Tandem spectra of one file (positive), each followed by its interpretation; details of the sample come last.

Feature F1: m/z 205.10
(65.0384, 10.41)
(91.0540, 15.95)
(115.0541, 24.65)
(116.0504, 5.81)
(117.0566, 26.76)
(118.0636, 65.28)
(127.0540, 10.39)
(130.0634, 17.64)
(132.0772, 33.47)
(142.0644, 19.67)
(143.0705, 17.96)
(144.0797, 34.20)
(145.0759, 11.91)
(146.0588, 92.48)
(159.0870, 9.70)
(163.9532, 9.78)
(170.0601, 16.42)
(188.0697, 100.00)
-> By mass alone: 127.0540 C10H7+, 115.0541 C9H7+, 91.0540 C7H7+, 65.0384 C5H5+. Commonly read as 91.0540 (benzyl or tropylium), though other structures fit. Formula: undetermined. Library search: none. RT 232 s.

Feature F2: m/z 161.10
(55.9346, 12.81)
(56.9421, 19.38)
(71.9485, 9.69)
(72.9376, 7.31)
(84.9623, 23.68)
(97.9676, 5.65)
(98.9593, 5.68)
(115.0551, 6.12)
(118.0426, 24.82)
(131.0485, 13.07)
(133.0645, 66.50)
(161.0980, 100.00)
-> Likely inorganic or metal-containing ion. A better scan would help confirm this. RT 234 s.

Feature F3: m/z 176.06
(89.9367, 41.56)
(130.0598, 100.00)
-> Likely inorganic or metal-containing ion. A better scan would help confirm this. RT 233 s.

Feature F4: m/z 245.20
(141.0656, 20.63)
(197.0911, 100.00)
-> Likely inorganic or metal-containing ion. A better scan would help confirm this. RT 233 s.

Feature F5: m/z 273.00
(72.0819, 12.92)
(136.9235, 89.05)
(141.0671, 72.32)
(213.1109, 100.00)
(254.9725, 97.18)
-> Likely inorganic or metal-containing ion. A better scan would help confirm this. RT 233 s.

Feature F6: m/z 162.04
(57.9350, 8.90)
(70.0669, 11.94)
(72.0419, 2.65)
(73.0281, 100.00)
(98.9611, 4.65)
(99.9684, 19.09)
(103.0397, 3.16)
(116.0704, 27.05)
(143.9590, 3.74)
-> By mass alone: 73.0281 C3H5O2+. Formula: undetermined. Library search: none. RT 233 s.

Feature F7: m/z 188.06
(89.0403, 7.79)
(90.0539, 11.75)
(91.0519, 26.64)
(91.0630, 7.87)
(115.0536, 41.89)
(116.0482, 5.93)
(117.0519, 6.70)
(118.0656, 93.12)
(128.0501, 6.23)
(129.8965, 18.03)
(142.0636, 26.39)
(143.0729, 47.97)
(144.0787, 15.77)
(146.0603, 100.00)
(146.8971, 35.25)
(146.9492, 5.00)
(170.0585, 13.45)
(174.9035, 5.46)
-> Likely inorganic or metal-containing ion. A better scan would help confirm this. RT 234 s.

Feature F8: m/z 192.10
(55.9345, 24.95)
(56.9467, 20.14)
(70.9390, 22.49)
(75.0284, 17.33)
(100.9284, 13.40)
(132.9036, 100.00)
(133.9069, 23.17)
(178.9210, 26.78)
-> Likely inorganic or metal-containing ion. A better scan would help confirm this. The spectrum may be mixed. RT 231 s.

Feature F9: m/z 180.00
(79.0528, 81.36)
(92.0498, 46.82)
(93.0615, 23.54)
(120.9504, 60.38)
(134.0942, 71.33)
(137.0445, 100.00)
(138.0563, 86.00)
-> Likely inorganic or metal-containing ion. A better scan would help confirm this. RT 232 s.

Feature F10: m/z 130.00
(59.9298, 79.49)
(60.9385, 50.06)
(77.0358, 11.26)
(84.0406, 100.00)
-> Likely inorganic or metal-containing ion. RT 232 s.

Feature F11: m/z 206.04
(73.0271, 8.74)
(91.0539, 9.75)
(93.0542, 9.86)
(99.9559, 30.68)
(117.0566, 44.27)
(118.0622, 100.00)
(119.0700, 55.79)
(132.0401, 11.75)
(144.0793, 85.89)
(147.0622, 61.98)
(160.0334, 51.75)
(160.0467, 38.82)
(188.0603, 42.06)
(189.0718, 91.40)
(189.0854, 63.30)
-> Likely siloxane background ion. A better scan would help confirm this. The spectrum may be mixed. RT 234 s.

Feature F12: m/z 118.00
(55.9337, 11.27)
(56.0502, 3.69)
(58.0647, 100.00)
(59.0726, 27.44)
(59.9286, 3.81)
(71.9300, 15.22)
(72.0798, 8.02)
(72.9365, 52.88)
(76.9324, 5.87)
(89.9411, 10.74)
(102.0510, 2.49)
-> Likely inorganic or metal-containing ion. RT 232 s.

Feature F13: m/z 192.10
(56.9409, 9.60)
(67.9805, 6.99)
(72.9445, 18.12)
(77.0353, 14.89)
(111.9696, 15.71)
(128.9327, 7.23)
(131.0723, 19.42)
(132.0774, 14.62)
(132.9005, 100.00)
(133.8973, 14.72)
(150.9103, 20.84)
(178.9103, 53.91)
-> Likely inorganic or metal-containing ion. A better scan would help confirm this. The spectrum may be mixed. RT 234 s.

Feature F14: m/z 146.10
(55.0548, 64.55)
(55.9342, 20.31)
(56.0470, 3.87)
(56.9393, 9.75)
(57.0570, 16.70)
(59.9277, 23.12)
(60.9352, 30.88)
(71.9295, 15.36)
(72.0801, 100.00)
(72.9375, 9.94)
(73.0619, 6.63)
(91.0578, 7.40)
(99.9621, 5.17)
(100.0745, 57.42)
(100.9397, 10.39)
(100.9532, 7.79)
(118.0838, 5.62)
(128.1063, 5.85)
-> Likely inorganic or metal-containing ion. A better scan would help confirm this. RT 232 s.

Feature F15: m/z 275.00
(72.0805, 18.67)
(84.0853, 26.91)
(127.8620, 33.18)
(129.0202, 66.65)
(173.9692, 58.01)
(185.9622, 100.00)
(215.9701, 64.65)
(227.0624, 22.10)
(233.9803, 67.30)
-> Likely inorganic or metal-containing ion. A better scan would help confirm this. RT 233 s.

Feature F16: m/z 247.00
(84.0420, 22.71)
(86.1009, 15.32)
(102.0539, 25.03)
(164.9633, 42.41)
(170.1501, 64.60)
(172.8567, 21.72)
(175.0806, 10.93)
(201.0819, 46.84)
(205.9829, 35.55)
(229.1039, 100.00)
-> Likely inorganic or metal-containing ion. A better scan would help confirm this. RT 233 s.

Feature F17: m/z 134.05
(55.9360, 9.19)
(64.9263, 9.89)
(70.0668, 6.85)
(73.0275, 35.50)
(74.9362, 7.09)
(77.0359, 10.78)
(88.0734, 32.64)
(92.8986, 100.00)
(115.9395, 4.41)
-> Likely inorganic or metal-containing ion. A better scan would help confirm this. RT 234 s.

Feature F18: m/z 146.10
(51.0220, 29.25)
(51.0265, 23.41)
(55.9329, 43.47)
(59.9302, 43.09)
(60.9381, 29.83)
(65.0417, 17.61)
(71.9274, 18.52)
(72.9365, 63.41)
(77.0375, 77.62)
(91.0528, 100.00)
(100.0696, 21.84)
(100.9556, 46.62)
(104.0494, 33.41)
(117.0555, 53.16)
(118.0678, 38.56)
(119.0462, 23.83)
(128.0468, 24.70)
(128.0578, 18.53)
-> Likely inorganic or metal-containing ion. A better scan would help confirm this. RT 234 s.

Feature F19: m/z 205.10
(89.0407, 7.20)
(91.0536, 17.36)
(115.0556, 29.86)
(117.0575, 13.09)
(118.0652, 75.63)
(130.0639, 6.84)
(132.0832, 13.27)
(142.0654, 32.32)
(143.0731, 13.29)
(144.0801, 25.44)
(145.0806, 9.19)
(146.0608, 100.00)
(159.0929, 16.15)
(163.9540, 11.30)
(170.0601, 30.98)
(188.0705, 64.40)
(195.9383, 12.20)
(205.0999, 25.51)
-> Formula: undetermined. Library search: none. RT 235 s.

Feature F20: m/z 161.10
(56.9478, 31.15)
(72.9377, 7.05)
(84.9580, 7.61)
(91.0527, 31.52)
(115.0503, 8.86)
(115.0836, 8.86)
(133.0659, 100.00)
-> Likely inorganic or metal-containing ion. A better scan would help confirm this. RT 232 s.

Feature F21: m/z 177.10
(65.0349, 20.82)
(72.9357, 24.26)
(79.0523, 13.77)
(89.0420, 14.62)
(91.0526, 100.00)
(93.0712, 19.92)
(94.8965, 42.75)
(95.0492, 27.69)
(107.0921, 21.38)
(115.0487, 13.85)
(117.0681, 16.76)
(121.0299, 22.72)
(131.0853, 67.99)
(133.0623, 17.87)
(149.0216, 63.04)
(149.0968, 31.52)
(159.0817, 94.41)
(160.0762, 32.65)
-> By mass alone: 131.0853 C10H11+, 95.0492 C6H7O+. Formula: undetermined. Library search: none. RT 235 s.

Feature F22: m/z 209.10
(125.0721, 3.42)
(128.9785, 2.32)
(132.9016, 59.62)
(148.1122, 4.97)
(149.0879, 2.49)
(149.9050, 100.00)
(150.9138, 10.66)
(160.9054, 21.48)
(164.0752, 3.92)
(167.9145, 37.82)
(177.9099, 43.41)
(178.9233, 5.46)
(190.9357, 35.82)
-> Likely inorganic or metal-containing ion. The spectrum may be mixed. RT 233 s.

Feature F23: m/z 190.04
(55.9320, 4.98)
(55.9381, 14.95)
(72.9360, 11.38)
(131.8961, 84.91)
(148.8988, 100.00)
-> Likely inorganic or metal-containing ion. A better scan would help confirm this. RT 234 s.

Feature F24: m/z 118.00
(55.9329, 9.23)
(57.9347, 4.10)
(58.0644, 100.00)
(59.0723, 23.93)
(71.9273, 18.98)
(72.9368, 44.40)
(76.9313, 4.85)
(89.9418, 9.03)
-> Likely inorganic or metal-containing ion. RT 235 s.

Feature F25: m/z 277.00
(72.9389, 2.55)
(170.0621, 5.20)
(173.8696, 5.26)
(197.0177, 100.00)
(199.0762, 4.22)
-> Likely inorganic or metal-containing ion. A better scan would help confirm this. RT 232 s.

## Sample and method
Source: Mus musculus
Instrument: ABI Sciex 5600 TripleTOF
Preparation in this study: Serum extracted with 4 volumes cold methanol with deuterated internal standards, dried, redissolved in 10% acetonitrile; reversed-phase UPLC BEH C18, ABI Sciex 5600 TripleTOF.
Genotype: Ahr heterozygous (Ahr+/-)
Material: serum
Treatment: none (chow diet)
Project: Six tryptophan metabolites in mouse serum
